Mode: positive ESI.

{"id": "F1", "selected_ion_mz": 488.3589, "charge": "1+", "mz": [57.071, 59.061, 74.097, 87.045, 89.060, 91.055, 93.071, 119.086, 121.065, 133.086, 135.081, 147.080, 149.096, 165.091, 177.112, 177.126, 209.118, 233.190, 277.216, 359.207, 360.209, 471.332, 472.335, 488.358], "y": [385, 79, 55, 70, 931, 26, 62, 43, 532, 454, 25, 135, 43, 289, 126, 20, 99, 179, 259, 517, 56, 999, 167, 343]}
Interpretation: [M+NH4]+ of C26H46O7, probably CC(C)(C)CC(C)(C)c1ccc(OCCOCCOCCOCCOCCOCCO)cc1. Class: Benzene and substituted derivatives. Estimated probability 0.78. RT = 3.3 min.
Chance of each structure for C26H46O7 [M+NH4]+: CC(C)(C)CC(C)(C)c1ccc(OCCOCCOCCOCCOCCOCCO)cc1: 78%; other: 22%
Peaks: 57.071 C4H9+ (*C(C)(C)C); 87.045 C4H7O2+; 93.071 C7H9+; 119.086 C9H11+; 121.065 C8H9O+; 147.080 C10H11O+; 149.096 C10H13O+; 165.091 C10H13O2+; 209.118 C12H17O3+; 233.190 C16H25O+ (*CCOc1ccc(C(C)(C)CC(C)(C)C)cc1); 359.207 C18H31O7+ (*c1ccc(OCCOCCOCCOCCOCCOCCO)cc1); 471.332 C26H47O7+ (loss of NH3); 488.358 C26H50NO7+ (precursor)

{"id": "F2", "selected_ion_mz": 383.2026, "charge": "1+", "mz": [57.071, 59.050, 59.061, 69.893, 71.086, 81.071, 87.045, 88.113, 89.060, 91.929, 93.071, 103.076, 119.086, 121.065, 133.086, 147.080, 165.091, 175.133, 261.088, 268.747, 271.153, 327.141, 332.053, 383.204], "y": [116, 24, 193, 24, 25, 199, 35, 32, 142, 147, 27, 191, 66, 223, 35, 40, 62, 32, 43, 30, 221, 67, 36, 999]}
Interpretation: [M+Na]+ of C18H32O7; best candidate, uncertain: Tributyl citrate, CCCCOC(=O)CC(O)(CC(=O)OCCCC)C(=O)OCCCC. This ion alone may not settle the call. Estimated probability 0.66. RT = 3.3 min.
Peaks: 57.071 C4H9+; 59.050 C3H7O+; 71.086 C5H11+; 81.071 C6H9+; 87.045 C4H7O2+; 89.060 C4H9O2+; 93.071 C7H9+; 103.076 C5H11O2+; 119.086 C9H11+; 121.065 C8H9O+; 133.086 C6H13O3+; 175.133 C9H19O3+; 327.141 C14H24NaO7+ (loss of C4H8); 383.204 C18H32NaO7+ (precursor)

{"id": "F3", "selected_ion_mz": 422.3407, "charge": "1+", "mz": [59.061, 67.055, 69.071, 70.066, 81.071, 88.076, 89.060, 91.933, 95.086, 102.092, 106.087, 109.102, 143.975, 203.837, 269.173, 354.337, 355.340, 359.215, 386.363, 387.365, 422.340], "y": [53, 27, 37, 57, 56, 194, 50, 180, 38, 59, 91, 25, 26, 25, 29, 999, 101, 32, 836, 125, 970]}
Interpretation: Low-mass fragments fit 106.087 C4H12NO2+, 89.060 C4H9O2+, 88.076 C4H10NO+, 81.071 C6H9+, 70.066 C4H8N+, 59.061 C2H7N2+. Formula: undetermined. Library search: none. RT = 3.3 min

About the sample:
Source: Homo sapiens
Mass spectrometer: Q-Exactive
Preparation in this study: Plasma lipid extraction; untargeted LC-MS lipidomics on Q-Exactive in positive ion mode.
Material: plasma
Clinical group: early-stage lung cancer
Method: positive mode LC-MS, Q-Exactive
Dataset: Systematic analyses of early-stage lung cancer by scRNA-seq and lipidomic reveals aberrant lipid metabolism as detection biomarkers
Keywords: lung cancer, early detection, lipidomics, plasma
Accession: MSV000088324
